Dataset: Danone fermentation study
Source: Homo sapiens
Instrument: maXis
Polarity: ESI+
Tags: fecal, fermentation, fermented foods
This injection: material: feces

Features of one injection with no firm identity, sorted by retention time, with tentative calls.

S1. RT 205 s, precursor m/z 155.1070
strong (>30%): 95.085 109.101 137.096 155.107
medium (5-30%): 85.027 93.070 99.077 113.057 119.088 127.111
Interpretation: Ion C9H15O2+, likely [M+H]+ of C9H14O2; structure open. Likely class: Lactones. This scan alone may not settle the call.
Fragment ions: 93.070 = C7H9+ (C2H6O2 lost) | 95.085 = C7H11+ (C2H4O2 lost) | 109.101 = C8H13+ (CH2O2 lost) | 127.111 = C8H15O+ (CO lost) | 137.096 = C9H13O+ (H2O lost) | 155.107 = C9H15O2+ (precursor)
Candidates for C9H14O2 [M+H]+, with the chance of each: Octahydrocoumarin, trans-(-)-, O=C1CCC2CCCCC2O1, p=0.30 | 5-pent-1-enyloxolan-2-one, CCCC=CC1CCC(=O)O1, p=0.16 | 5-(3-methylbut-1-enyl)oxolan-2-one, CC(C)C=CC1CCC(=O)O1, p=0.04 | 5-(2,2-dimethylcyclopropyl)oxolan-2-one, CC1(C)CC1C1CCC(=O)O1, p=0.03 | not listed, p=0.47

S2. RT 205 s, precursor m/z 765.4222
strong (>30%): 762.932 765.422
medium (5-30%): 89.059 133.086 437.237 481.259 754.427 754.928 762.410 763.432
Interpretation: Small ions: 133.086 C6H13O3+, 89.059 C4H9O2+. No confident formula. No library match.

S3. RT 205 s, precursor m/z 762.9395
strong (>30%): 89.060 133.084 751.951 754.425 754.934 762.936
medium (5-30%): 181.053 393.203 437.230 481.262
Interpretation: Small ions: 89.060 C4H9O2+. No confident formula. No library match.

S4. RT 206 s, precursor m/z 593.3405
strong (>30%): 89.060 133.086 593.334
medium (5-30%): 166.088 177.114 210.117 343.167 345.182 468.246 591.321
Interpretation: Small ions: 133.086 C6H13O3+, 89.060 C4H9O2+. No confident formula. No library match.

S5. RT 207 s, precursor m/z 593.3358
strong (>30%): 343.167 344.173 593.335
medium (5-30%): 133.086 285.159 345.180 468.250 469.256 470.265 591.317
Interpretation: Ion C33H45N4O6+, likely [M+H]+ of C33H44N4O6; structure open.
Fragment ions: 285.159 = C17H21N2O2+ | 343.167 = C22H21N3O+• | 344.173 = C19H24N2O4+• | 345.180 = C19H25N2O4+ | 468.250 = C26H34N3O5+ | 469.256 = C26H35N3O5+• | 470.265 = C26H36N3O5+ | 593.335 = C33H45N4O6+ (precursor)
Candidates for C33H44N4O6 [M+H]+, with the chance of each: CCC1=C(C)C(=O)NC1CC1=NC(=Cc2[nH]c(CC3NC(=O)C(CC)C3C)c(C)c2CCC(=O)O)C(CCC(=O)O)=C1C (in silico), p=0.12 | CCC=C(C)C(Cc1[nH]c(C=C2N=C(CC3NC(=O)C(C)=C3CC)C(C)=C2CCC(=O)O)c(CCC(=O)O)c1C)NC=O, p=0.04 | not listed, p=0.84

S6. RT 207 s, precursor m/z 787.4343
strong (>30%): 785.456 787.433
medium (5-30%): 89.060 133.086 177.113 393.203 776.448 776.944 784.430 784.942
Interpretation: Small ions: 133.086 C6H13O3+, 89.060 C4H9O2+. No confident formula. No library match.

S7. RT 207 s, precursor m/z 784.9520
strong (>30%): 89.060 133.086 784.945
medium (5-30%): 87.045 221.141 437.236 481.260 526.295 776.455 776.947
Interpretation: Small ions: 133.086 C6H13O3+, 89.060 C4H9O2+. No confident formula. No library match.

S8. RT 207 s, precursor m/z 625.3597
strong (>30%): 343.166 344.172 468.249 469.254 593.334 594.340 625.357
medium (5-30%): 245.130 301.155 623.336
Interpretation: Ion C34H49N4O7+, likely [M+H]+ of C34H48N4O7; structure open. This scan alone may not settle the call.
Fragment ions: 301.155 = C17H21N2O3+ | 343.166 = C19H23N2O4+ | 344.172 = C19H24N2O4+• | 468.249 = C26H34N3O5+ | 593.334 = C33H45N4O6+ (CH4O lost) | 625.357 = C34H49N4O7+ (precursor)

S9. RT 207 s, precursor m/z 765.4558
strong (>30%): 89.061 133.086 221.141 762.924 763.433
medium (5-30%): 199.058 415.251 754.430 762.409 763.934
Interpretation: Small ions: 133.086 C6H13O3+. No confident formula. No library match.

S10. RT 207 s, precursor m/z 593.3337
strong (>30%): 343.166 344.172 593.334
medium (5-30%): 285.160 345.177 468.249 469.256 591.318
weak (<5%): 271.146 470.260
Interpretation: Ion C33H45N4O6+, likely [M+H]+ of C33H44N4O6; structure open. Likely class: Tetrapyrroles and derivatives.
Fragment ions: 285.160 = C17H21N2O2+ | 343.166 = C19H23N2O4+ | 344.172 = C19H24N2O4+• | 468.249 = C26H34N3O5+ | 469.256 = C26H35N3O5+• | 593.334 = C33H45N4O6+ (precursor)
Candidates for C33H44N4O6 [M+H]+, with the chance of each: CCC1=C(C)C(=O)NC1CC1=NC(=Cc2[nH]c(CC3NC(=O)C(CC)C3C)c(C)c2CCC(=O)O)C(CCC(=O)O)=C1C (in silico), p=0.12 | CCC=C(C)C(Cc1[nH]c(C=C2N=C(CC3NC(=O)C(C)=C3CC)C(C)=C2CCC(=O)O)c(CCC(=O)O)c1C)NC=O, p=0.04 | not listed, p=0.84

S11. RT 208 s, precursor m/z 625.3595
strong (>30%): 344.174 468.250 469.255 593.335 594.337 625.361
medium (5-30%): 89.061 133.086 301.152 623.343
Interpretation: Ion C34H49N4O7+, likely [M+H]+ of C34H48N4O7; structure open. Likely class: Tetrapyrroles and derivatives.
Fragment ions: 301.152 = C14H23NO6+• | 344.174 = C19H24N2O4+• | 468.250 = C26H34N3O5+ | 593.335 = C33H45N4O6+ (CH4O lost) | 625.361 = C34H49N4O7+ (precursor)

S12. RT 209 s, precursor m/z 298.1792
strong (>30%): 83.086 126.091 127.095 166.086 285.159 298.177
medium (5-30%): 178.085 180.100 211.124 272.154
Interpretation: Small ions: 166.086 C9H12NO2+. No confident formula. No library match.

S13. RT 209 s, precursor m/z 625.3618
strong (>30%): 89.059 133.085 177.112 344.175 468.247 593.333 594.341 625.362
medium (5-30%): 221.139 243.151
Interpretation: Ion C34H49N4O7+, likely [M+H]+ of C34H48N4O7; structure open. This scan alone may not settle the call.
Fragment ions: 344.175 = C22H22N3O+ | 593.333 = C33H45N4O6+ (CH4O lost) | 594.341 = C33H46N4O6+• | 625.362 = C34H49N4O7+ (precursor)

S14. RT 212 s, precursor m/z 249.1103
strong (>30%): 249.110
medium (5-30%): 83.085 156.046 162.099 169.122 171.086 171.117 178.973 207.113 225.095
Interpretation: Tentative composition C12H18NaO4+. This scan alone may not settle the call.

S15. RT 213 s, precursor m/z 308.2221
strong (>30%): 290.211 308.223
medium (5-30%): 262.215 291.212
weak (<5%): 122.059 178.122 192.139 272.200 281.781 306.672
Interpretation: Ion C18H30NO3+, likely [M+H]+ of C18H29NO3; structure open.
Fragment ions: 178.122 = C11H16NO+ | 192.139 = C12H18NO+ | 272.200 = C18H26NO+ (2 H2O lost) | 290.211 = C18H28NO2+ (H2O lost) | 308.223 = C18H30NO3+ (precursor)

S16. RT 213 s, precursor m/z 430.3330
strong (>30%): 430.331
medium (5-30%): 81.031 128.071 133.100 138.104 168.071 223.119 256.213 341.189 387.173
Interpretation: Tentative composition C27H44NO3+. This scan alone may not settle the call.

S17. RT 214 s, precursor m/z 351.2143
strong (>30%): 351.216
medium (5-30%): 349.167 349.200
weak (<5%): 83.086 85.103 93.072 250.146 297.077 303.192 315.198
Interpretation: Tentative composition C18H32NaO5+. This scan alone may not settle the call.

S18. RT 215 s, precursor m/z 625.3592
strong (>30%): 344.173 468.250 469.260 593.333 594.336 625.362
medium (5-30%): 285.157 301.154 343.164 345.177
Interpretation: Ion C34H49N4O7+, likely [M+H]+ of C34H48N4O7; structure open. This scan alone may not settle the call.
Fragment ions: 301.154 = C17H21N2O3+ | 343.164 = C16H25NO7+• | 344.173 = C19H24N2O4+• | 468.250 = C26H34N3O5+ | 469.260 = C28H37O6+ | 593.333 = C33H45N4O6+ (CH4O lost) | 625.362 = C34H49N4O7+ (precursor)

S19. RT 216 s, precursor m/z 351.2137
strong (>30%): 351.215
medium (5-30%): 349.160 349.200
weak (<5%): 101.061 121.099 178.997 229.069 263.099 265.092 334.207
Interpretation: Tentative composition C18H32NaO5+. This scan alone may not settle the call.

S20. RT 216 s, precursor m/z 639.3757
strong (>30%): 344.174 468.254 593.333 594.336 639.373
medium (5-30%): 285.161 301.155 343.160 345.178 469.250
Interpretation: Ion C35H51N4O7+, likely [M+H]+ of C35H50N4O7; structure open.
Fragment ions: 301.155 = C17H21N2O3+ | 343.160 = C14H23N4O6+ | 344.174 = C19H24N2O4+• | 593.333 = C33H45N4O6+ (C2H6O lost) | 639.373 = C35H51N4O7+ (precursor)

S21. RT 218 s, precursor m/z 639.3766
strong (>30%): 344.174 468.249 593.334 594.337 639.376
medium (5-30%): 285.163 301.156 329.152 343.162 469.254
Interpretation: Ion C35H51N4O7+, likely [M+H]+ of C35H50N4O7; structure open. Likely class: Tetrapyrroles and derivatives.
Fragment ions: 285.163 = C22H21+ | 301.156 = C20H19N3+• | 329.152 = C21H19N3O+• | 344.174 = C19H24N2O4+• | 468.249 = C26H34N3O5+ | 593.334 = C33H45N4O6+ (C2H6O lost) | 639.376 = C35H51N4O7+ (precursor)

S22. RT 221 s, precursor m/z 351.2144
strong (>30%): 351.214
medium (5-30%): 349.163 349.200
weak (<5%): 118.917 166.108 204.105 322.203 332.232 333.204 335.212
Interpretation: Tentative composition C18H32NaO5+. This scan alone may not settle the call.

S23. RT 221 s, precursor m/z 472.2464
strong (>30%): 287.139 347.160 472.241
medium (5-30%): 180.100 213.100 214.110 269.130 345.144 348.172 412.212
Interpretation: Tentative composition C25H34N3O6+. This scan alone may not settle the call.
Fragment ions: 213.100 = C10H15NO4+• | 214.110 = C13H14N2O+• | 287.139 = C16H19N2O3+ | 345.144 = C18H21N2O5+ | 347.160 = C18H23N2O5+ | 348.172 = C23H24O3+• | 412.212 = C24H30NO5+ (CH4N2O lost) | 472.241 = C25H34N3O6+ (precursor)

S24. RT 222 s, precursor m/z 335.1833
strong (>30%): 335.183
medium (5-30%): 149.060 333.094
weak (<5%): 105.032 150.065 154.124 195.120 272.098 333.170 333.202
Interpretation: Tentative composition C17H28NaO5+. This ion alone may not settle the call.

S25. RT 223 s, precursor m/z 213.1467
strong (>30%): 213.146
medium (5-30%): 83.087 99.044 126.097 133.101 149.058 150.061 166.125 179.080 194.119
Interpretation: Small ions: 99.044 C5H7O2+. No confident formula. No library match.

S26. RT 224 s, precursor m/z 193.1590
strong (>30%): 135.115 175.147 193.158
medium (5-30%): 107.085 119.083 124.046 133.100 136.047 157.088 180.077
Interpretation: Composition C13H21O+; not identified further. This scan alone may not settle the call.

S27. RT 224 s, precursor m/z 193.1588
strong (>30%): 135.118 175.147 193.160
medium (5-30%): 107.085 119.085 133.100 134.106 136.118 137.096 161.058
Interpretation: Ion C13H21O+, likely [M+H]+ of C13H20O; structure open. This scan alone may not settle the call.
Fragment ions: 107.085 = C8H11+ (C5H10O lost) | 119.085 = C9H11+ (C4H10O lost) | 133.100 = C10H13+ (C3H8O lost) | 135.118 = C10H15+ (C3H6O lost) | 137.096 = C9H13O+ (C4H8 lost) | 175.147 = C13H19+ (H2O lost) | 193.160 = C13H21O+ (precursor)
Candidates for C13H20O [M+H]+, with the chance of each: 1-(3-methyl-6-prop-1-en-2-ylcyclohex-2-en-1-yl)propan-2-one, C=C(C)C1CCC(C)=CC1CC(C)=O, p=0.08 | CC(=O)CCC1=C(C)C=CCC1(C)C, p=0.07 | not listed, p=0.85

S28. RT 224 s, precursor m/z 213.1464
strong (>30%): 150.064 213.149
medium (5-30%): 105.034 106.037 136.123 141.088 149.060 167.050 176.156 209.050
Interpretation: No confident formula. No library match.

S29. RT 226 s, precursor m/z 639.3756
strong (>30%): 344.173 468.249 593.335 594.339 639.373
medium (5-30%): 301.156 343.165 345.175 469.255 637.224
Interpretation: Ion C35H51N4O7+, likely [M+H]+ of C35H50N4O7; structure open.

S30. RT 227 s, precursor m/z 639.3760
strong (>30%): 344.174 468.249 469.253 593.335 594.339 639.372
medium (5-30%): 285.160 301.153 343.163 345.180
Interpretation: Ion C35H51N4O7+, likely [M+H]+ of C35H50N4O7; structure open. Likely class: Tetrapyrroles and derivatives.
Fragment ions: 285.160 = C17H21N2O2+ | 301.153 = C14H23NO6+• | 343.163 = C16H25NO7+• | 344.174 = C22H22N3O+ | 468.249 = C26H34N3O5+ | 639.372 = C35H51N4O7+ (precursor)

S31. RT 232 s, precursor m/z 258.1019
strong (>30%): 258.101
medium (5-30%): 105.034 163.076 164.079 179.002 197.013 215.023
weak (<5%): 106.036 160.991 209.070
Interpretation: Reads as calcium adduct ion (CaC10H20NO4+).

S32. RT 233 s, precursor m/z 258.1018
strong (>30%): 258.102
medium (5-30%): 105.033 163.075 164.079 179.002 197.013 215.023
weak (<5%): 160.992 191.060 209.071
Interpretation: Reads as calcium adduct ion (CaC10H20NO4+).

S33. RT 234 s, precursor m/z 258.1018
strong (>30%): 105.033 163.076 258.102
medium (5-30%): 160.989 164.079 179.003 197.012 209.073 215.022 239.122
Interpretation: Reads as calcium adduct ion (CaC10H20NO4+).

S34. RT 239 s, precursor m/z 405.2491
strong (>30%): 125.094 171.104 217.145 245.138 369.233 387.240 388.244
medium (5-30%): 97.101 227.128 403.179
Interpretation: Tentative composition C20H37O8+. This scan alone may not settle the call.
